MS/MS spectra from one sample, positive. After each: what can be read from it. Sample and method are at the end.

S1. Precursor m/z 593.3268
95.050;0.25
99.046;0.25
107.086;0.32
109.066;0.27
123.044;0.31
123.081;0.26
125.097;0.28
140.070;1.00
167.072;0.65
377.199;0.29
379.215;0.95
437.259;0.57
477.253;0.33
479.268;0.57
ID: Fragments with one fitting formula: 109.066 C7H9O+, 107.086 C8H11+. Retention 4.0 min.

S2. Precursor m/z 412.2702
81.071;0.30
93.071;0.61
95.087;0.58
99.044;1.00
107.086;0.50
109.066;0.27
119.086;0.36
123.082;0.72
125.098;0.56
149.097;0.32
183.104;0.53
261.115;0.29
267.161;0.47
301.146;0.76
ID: Fragments with one fitting formula: 119.086 C9H11+, 107.086 C8H11+, 99.044 C5H7O2+. Retention 4.0 min.

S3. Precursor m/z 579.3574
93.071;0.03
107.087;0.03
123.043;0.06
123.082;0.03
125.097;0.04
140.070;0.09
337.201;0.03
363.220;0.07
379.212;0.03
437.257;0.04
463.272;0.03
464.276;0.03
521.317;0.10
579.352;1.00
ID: Unknown. Retention 4.0 min.

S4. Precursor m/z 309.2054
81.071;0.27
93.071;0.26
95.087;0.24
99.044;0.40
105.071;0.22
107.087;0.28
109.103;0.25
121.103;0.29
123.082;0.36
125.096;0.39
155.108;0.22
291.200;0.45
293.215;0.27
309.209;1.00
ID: Fragments with one fitting formula: 99.044 C5H7O2+. Retention 4.0 min.

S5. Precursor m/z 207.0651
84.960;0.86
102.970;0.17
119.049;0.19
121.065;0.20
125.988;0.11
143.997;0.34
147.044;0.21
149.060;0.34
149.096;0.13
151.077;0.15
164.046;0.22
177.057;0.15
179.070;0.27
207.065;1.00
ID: Tentative composition C11H11O4+. Retention 4.1 min.

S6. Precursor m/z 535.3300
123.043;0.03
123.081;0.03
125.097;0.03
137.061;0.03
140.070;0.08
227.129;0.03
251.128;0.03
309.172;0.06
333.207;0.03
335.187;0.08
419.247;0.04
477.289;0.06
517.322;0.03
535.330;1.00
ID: Mass differences fit H2O to 517.322. Fragments with one fitting formula: 137.061 C8H9O2+. Retention 4.1 min.

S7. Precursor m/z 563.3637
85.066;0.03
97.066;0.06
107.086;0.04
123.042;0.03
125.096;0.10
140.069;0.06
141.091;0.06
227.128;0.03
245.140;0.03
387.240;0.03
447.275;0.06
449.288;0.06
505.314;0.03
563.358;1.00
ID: Fragments with one fitting formula: 141.091 C8H13O2+, 107.086 C8H11+, 97.066 C6H9O+, 85.066 C5H9O+. Retention 4.1 min.

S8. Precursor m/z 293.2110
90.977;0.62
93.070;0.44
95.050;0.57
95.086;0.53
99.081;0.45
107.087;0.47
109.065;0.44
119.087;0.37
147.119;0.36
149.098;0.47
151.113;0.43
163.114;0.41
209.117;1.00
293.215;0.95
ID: Fragments with one fitting formula: 109.065 C7H9O+, 99.081 C6H11O+, 95.086 C7H11+, 95.050 C6H7O+, 93.070 C7H9+. Retention 4.1 min.

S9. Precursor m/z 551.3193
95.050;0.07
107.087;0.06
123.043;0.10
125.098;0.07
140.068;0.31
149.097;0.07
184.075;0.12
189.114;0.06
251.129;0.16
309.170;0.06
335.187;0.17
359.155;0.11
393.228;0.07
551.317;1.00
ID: Fragments with one fitting formula: 95.050 C6H7O+. Retention 4.1 min.

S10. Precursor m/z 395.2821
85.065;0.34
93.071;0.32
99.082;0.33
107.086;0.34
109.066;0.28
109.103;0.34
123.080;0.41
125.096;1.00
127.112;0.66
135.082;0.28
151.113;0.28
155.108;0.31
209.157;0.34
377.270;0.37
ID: Fragments with one fitting formula: 107.086 C8H11+, 85.065 C5H9O+. Retention 4.1 min.

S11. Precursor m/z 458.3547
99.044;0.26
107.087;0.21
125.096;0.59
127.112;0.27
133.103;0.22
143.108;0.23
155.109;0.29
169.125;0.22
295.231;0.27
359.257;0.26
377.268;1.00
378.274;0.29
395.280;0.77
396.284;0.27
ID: Fragments with one fitting formula: 99.044 C5H7O2+. Retention 4.1 min.

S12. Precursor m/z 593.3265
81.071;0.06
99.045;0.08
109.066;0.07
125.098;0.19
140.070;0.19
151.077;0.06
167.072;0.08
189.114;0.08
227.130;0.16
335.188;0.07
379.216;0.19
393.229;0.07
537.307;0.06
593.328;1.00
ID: Unknown. Retention 4.1 min.

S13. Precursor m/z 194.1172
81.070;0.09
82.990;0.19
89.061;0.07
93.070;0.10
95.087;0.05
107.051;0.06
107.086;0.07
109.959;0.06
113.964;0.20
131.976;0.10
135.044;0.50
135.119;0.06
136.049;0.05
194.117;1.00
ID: Ion formula C11H16NO2+; adduct and structure open. Retention 4.1 min.

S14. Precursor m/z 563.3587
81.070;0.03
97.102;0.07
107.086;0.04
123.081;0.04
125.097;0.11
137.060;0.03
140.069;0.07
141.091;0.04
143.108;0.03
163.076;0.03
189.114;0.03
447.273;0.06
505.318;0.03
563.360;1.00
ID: Fragments with one fitting formula: 143.108 C8H15O2+, 141.091 C8H13O2+, 107.086 C8H11+, 97.102 C7H13+, 81.070 C6H9+. Retention 4.2 min.

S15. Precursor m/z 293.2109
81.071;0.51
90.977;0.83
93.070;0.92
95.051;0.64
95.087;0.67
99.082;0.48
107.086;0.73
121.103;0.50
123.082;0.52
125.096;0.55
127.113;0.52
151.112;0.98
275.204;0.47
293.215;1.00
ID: Fragments with one fitting formula: 151.112 C10H15O+, 107.086 C8H11+, 93.070 C7H9+. Retention 4.2 min.

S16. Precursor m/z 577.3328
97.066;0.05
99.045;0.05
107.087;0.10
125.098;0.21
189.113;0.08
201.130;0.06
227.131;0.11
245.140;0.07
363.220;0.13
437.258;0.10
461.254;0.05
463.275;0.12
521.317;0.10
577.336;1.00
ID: Unknown. Retention 4.2 min.

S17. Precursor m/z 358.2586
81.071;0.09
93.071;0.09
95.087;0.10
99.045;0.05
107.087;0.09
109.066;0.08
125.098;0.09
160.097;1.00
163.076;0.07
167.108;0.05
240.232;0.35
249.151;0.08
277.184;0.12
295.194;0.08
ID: Tentative composition C19H36NO5+. Retention 4.2 min.
Annotated peaks: 240.232: C15H30NO+; 163.076: C10H11O2+; 160.097: C7H14NO3+; 99.045: C5H7O2+

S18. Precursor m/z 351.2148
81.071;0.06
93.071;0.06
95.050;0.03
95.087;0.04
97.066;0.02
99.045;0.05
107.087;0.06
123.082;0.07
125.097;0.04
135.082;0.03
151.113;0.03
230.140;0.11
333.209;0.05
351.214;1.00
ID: No annotation. Retention 4.2 min.

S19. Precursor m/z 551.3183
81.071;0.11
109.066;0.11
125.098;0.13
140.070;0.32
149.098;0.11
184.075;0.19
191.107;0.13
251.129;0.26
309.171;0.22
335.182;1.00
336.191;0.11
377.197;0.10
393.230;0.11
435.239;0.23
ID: Unknown. Retention 4.2 min.

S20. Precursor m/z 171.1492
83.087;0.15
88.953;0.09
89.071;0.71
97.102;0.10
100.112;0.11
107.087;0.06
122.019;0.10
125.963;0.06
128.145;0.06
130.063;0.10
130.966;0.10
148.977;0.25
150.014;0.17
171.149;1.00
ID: Likely formula C9H18N2O ([M+H]+, ion C9H19N2O+). Retention 4.2 min.

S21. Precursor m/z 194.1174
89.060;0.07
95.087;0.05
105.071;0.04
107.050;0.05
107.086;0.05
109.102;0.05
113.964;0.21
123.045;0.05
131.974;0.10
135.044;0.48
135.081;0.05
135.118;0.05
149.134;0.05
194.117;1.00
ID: Ion formula C11H16NO2+; adduct and structure open. This scan alone may not settle the call. Retention 4.2 min.
Annotated peaks: 194.117: C11H16NO2+ (precursor); 135.081: C9H11O+ (loss of C2H5NO); 135.044: C8H7O2+ (loss of C3H9N); 109.102: C8H13+ (loss of C3H3NO2); 107.086: C8H11+ (loss of C3H5NO2)

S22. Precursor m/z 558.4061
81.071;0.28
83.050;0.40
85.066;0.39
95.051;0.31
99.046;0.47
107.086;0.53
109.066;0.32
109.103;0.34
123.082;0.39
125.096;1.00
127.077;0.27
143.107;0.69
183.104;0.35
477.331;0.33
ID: Fragments with one fitting formula: 107.086 C8H11+. Retention 4.2 min.

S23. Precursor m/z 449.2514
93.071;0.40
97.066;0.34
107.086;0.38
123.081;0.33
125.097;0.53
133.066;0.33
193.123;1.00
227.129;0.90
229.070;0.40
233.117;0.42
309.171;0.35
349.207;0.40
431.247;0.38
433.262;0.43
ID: Fragments with one fitting formula: 107.086 C8H11+. Retention 4.3 min.

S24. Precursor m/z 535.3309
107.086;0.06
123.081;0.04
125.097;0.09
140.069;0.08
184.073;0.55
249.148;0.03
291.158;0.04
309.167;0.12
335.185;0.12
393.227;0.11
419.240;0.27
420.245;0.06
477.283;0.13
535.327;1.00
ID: Fragments with one fitting formula: 107.086 C8H11+. Retention 4.3 min.

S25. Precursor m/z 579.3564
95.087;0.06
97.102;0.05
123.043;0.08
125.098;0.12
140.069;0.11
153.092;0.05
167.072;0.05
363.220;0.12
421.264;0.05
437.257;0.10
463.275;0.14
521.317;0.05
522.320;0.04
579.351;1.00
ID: Unknown. Retention 4.3 min.

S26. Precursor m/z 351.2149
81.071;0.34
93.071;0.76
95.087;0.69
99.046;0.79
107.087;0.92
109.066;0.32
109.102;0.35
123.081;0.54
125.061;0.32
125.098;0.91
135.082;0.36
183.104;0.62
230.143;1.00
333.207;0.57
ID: Fragments with one fitting formula: 125.061 C7H9O2+, 109.102 C8H13+. Retention 4.3 min.

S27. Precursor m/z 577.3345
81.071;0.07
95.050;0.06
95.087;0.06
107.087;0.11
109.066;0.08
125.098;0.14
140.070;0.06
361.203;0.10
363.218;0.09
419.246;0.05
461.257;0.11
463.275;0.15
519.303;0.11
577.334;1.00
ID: Fragments with one fitting formula: 109.066 C7H9O+, 81.071 C6H9+. Retention 4.3 min.

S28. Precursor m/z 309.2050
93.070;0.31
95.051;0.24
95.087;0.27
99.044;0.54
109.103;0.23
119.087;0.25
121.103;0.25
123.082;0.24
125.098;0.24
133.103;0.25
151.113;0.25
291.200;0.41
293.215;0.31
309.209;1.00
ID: Fragments with one fitting formula: 99.044 C5H7O2+, 93.070 C7H9+. Retention 4.3 min.

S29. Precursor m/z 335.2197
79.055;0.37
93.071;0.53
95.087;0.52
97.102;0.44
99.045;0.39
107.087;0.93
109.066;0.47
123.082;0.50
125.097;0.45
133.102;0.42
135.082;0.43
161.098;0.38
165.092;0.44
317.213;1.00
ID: Not annotated. Retention 4.3 min.

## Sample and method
Source given for the study: drinking fountain
Acquired on: Q Exactive
Preparation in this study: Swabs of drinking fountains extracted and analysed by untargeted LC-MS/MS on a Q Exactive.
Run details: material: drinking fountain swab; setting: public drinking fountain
Dataset: Wide MS Course Human Habitat Group 5
Tags: Metabolomics, Meta-metabolimcs
